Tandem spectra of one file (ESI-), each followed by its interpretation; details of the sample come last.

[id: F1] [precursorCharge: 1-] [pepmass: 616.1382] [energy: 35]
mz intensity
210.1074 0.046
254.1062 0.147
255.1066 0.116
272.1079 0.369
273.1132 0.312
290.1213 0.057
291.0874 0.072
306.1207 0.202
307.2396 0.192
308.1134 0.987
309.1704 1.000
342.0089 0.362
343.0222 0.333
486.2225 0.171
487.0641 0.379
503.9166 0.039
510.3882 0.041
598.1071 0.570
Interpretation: Ranked ion formulas (unconfirmed): C20H31N3O17P- 0.27. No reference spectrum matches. Eluted at 23.5 min.

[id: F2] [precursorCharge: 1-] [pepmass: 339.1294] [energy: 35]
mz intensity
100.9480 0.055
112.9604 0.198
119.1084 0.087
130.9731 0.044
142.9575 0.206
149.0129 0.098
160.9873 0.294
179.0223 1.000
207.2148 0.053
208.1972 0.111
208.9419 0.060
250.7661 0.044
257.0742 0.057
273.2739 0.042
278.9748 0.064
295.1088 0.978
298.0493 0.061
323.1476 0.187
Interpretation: Tentative composition C13H23O10-. A better scan would help confirm this. Much of the strong signal is not assigned to this ion. Eluted at 23.6 min.

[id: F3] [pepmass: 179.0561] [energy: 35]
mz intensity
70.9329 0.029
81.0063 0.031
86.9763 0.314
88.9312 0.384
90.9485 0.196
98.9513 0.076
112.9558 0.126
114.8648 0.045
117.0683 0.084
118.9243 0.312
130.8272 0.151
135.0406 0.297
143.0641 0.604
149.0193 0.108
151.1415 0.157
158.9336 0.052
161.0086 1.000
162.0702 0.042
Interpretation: Tentative composition C6H11O6-. Much of the strong signal is not assigned to this ion. Eluted at 23.6 min.

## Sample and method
Listed for the study as a whole: Petroselinum crispum, blank sample
Acquired on: LTQ-FT (Thermo Fisher Scientific)
Sample: organism: Petroselinum crispum; cultivar: Paramount; tissue: shoot; treatment: greenhouse grown, 34S labeled
Dataset: LC-MS analysis of parsley
Repository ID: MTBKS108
